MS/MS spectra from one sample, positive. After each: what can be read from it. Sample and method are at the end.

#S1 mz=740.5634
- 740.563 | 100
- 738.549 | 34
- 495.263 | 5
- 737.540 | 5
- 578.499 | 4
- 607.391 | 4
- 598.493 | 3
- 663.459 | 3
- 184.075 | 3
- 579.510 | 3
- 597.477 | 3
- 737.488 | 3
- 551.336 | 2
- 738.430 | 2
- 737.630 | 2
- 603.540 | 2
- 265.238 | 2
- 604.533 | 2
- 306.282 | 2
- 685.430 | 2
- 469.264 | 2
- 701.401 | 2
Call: Tentative composition C40H79NNaO9+. A better scan would help confirm this. RT = 12.1 min

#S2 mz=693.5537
- 552.535 | 100 C35H70NO3+
- 553.540 | 32
- 693.551 | 31
- 326.305 | 10 C20H40NO2+
- 551.506 | 7
- 554.537 | 7
- 308.298 | 6
- 534.523 | 6 C35H68NO2+
- 535.523 | 5
Call: Likely the lipid PE-Cer 35:0;O3 (C37H77N2O7P, [M+H]+). Confidence 0.89. RT = 11.8 min

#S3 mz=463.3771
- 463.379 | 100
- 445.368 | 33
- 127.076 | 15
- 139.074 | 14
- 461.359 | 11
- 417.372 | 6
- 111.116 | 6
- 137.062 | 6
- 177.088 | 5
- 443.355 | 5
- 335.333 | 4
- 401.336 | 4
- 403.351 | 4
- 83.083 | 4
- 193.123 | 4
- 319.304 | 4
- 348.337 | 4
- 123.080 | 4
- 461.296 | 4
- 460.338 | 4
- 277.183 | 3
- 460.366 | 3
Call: Tentative composition C29H51O4+. RT = 11.9 min

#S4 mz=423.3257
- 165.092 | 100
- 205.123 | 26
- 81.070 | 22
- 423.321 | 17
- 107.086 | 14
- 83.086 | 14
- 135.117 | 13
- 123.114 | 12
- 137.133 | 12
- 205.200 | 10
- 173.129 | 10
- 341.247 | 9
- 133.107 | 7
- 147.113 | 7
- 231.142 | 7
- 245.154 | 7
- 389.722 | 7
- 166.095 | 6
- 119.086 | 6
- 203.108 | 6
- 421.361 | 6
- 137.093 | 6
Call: Tentative composition C29H43O2+. RT = 12.2 min

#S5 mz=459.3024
- 347.177 | 100 C20H28O3P+
- 291.114 | 47 C16H20O3P+
- 459.303 | 45 C28H44O3P+ precursor
- 403.241 | 42
- 235.052 | 42 C12H12O3P+
- 404.245 | 13
- 292.122 | 7
- 159.024 | 6
- 236.056 | 5
- 365.187 | 5
- 348.176 | 5
- 215.082 | 4 C10H16O3P+
Call: C28H44O3P+; most likely C28H43O3P as [M+H]+. No structure assigned. Likely class: Benzene and substituted derivatives. Confidence 0.88. RT = 11.9 min.
Candidates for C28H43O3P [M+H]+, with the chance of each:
- 0.49 bis(2,4-ditert-butylphenyl) hydrogen phosphite, CC(C)(C)c1ccc(OP(O)Oc2ccc(C(C)(C)C)cc2C(C)(C)C)c(C(C)(C)C)c1
- 0.03 bis(3,5-ditert-butylphenyl) hydrogen phosphite, CC(C)(C)c1cc(OP(O)Oc2cc(C(C)(C)C)cc(C(C)(C)C)c2)cc(C(C)(C)C)c1
- 0.03 bis(3,4-ditert-butylphenyl) hydrogen phosphite, CC(C)(C)c1ccc(OP(O)Oc2ccc(C(C)(C)C)c(C(C)(C)C)c2)cc1C(C)(C)C
- 0.45 other

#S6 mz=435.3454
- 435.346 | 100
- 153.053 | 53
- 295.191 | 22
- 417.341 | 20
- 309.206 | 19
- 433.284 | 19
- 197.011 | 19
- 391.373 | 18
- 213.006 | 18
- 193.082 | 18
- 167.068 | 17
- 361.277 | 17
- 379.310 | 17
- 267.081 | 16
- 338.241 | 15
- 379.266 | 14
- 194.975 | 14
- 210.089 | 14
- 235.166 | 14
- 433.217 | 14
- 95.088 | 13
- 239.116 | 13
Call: Tentative composition C27H47O4+. A better scan would help confirm this. Much of the strong signal is not assigned to this ion. RT = 12.1 min

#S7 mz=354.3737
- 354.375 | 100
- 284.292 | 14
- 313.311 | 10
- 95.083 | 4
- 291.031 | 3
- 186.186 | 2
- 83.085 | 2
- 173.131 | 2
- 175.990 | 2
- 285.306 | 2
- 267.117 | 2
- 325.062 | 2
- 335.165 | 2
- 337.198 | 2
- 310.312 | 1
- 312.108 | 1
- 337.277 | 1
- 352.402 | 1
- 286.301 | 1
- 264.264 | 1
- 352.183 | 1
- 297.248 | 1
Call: The ion is C23H48NO+. A better scan would help confirm this. RT = 12.1 min

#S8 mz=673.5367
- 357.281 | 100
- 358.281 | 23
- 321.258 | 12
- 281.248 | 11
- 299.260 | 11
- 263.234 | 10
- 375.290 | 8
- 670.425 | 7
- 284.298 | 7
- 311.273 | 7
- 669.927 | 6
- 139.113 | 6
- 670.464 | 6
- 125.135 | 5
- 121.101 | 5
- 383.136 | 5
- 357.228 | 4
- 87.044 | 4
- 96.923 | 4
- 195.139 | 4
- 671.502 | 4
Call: Tentative composition C42H73O6+. A better scan would help confirm this. RT = 12.1 min

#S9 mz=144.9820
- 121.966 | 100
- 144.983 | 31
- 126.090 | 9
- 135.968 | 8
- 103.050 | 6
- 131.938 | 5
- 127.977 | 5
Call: Reads as inorganic or metal-containing ion. Confidence 0.80. RT = 12.0 min

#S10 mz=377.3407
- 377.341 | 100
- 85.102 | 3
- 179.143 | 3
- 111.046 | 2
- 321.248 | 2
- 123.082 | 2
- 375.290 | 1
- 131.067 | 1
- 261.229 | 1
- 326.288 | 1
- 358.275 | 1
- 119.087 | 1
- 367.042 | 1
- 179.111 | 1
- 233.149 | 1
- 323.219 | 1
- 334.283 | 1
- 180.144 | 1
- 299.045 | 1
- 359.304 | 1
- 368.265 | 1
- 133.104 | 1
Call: Tentative composition C25H45O2+. A better scan would help confirm this. RT = 12.1 min

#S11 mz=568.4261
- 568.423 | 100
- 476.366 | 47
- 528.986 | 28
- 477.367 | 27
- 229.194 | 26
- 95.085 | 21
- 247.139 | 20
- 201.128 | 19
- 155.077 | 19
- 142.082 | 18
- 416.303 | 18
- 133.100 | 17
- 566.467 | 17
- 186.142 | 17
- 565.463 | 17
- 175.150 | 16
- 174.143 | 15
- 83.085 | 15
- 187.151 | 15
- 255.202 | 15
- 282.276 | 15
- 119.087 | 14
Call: Fragments with one fitting formula: 95.085 C7H11+, 83.085 C6H11+. RT = 12.0 min

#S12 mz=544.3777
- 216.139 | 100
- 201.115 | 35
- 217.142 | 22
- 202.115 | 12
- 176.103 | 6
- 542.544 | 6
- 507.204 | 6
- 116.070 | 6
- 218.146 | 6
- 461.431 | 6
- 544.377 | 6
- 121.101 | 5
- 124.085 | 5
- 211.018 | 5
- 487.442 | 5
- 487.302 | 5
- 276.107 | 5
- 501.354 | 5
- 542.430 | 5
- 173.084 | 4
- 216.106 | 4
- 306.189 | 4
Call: Fragments with one fitting formula: 121.101 C9H13+, 116.070 C5H10NO2+. RT = 12.0 min

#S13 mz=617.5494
- 263.236 | 100 C18H31O+
- 309.277 | 86 C20H37O2+
- 245.226 | 63 C18H29+
- 177.053 | 30 C10H9O3+
- 179.181 | 26
- 615.461 | 22
- 310.285 | 19
- 337.240 | 18
- 151.110 | 18
- 135.116 | 17 C10H15+
- 604.476 | 14
- 175.146 | 14
- 147.118 | 13
- 264.238 | 13
- 163.146 | 11
- 139.108 | 11
- 149.132 | 10 C11H17+
- 319.227 | 10 C20H31O3+
- 167.145 | 10
- 143.108 | 10
- 246.231 | 10
- 95.087 | 10
Call: A weak lead: FA 18:2 ethyl ester, C20H36O2, [2M+H]+. Another ion of the same compound would help confirm this. Confidence 0.64. RT = 11.7 min

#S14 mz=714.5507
- 262.252 | 100 C18H32N+
- 696.541 | 75 C40H74NO8+ loss of H2O
- 534.485 | 67 C34H64NO3+
- 697.553 | 25
- 516.480 | 21
- 263.256 | 16
- 535.489 | 16
- 250.254 | 15
- 280.263 | 15 C18H34NO+
- 272.258 | 14 C16H34NO2+
- 517.480 | 14 C31H65O5+
- 577.526 | 14
- 698.558 | 11
- 672.486 | 8
- 552.511 | 7
- 313.274 | 7 C19H37O3+
- 234.213 | 7
- 247.240 | 6
- 264.268 | 6 C18H34N+
- 578.526 | 6
- 574.515 | 6
- 504.468 | 5
Call: A weak lead: HexCer 34:2;O3, C40H75NO9, [M+H]+. Confidence 0.58. RT = 11.9 min

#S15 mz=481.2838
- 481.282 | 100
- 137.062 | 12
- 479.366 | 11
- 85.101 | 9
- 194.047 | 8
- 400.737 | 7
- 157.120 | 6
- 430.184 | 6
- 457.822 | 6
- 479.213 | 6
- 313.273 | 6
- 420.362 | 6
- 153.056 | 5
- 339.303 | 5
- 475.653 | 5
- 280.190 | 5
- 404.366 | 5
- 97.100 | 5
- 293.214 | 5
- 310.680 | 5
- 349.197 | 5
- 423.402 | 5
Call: The ion is C28H43NaO3P+. Another ion of the same compound would help confirm this. RT = 11.9 min

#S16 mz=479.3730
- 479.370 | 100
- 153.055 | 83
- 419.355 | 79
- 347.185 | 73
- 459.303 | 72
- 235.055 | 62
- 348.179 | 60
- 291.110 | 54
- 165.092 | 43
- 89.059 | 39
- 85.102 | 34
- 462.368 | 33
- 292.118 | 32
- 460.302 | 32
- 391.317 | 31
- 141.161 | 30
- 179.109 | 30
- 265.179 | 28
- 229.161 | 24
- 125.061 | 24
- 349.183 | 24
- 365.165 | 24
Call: Tentative composition C29H51O5+. Much of the strong signal is not assigned to this ion. RT = 11.9 min

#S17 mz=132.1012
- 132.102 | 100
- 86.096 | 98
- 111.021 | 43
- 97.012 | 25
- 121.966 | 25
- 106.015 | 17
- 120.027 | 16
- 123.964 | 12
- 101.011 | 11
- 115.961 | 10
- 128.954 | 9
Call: C6H14NO2+; most likely C6H13NO2 as [M+H]+. No structure assigned. RT = 12.2 min

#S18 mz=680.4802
- 663.454 | 100 C42H64O4P+ loss of NH3
- 495.266 | 58 C30H40O4P+
- 607.392 | 49 C38H56O4P+ loss of C4H11N
- 439.204 | 45 C26H32O4P+
- 551.330 | 39
- 664.457 | 34
- 496.274 | 21 C30H41O4P+•
- 383.140 | 20 C22H24O4P+
- 608.394 | 19
- 552.334 | 16
- 327.076 | 14
- 440.209 | 14
- 665.461 | 9
- 384.144 | 8
- 251.044 | 4
Call: [M+NH4]+ of C42H63O4P; probably Tris(2,4-di-tert-butylphenyl)phosphate, CC(C)(C)c1ccc(OP(=O)(Oc2ccc(C(C)(C)C)cc2C(C)(C)C)Oc2ccc(C(C)(C)C)cc2C(C)(C)C)c(C(C)(C)C)c1 or a near isomer. Likely class: Organic phosphoric acids and derivatives. Confidence 0.84. RT = 12.1 min.
Candidates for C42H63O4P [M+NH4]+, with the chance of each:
- 0.39 Tris(2,4-di-tert-butylphenyl)phosphate, CC(C)(C)c1ccc(OP(=O)(Oc2ccc(C(C)(C)C)cc2C(C)(C)C)Oc2ccc(C(C)(C)C)cc2C(C)(C)C)c(C(C)(C)C)c1
- 0.61 other

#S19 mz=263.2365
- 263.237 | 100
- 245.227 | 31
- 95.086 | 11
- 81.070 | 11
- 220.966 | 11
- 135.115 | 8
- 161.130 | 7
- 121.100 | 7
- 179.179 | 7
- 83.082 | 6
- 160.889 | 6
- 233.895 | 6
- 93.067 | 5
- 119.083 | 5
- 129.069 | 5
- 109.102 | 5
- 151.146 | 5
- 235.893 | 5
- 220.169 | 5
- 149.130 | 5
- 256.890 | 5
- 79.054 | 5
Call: The ion is C18H31O+. RT = 11.7 min

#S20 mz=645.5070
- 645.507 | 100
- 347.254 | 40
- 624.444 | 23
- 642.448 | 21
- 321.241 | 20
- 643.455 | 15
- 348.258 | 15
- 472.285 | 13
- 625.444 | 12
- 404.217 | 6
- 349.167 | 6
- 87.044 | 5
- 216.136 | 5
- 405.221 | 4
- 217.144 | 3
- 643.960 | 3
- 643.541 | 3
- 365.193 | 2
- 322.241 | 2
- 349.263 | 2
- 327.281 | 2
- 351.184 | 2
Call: Tentative composition C38H70NaO6+. RT = 12.0 min

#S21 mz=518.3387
- 459.303 | 100 C28H44O3P+ loss of C2H5NO
- 347.177 | 90 C20H28O3P+
- 291.114 | 44 C16H20O3P+
- 403.242 | 42
- 481.285 | 40
- 235.053 | 35
- 348.181 | 29
- 167.029 | 15
- 460.310 | 8
- 515.361 | 7
- 404.242 | 5
- 459.250 | 5
Call: Tentative composition C30H49NO4P+. Confidence 0.74. RT = 11.9 min

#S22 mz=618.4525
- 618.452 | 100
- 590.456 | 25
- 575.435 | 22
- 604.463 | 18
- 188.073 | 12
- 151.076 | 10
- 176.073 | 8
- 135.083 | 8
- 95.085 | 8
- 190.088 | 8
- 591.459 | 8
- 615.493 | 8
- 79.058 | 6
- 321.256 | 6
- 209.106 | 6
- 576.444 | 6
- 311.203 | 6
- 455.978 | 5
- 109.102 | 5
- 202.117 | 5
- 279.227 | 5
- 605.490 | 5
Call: Neutral losses: CO to 590.456. Fragments with one fitting formula: 95.085 C7H11+. RT = 12.0 min

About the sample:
Source: Mus musculus
Instrument: maXis
Study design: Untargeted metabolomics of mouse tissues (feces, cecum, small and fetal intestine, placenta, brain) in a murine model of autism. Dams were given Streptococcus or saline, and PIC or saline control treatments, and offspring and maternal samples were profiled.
Study: CalTech murine model autism study
Tags: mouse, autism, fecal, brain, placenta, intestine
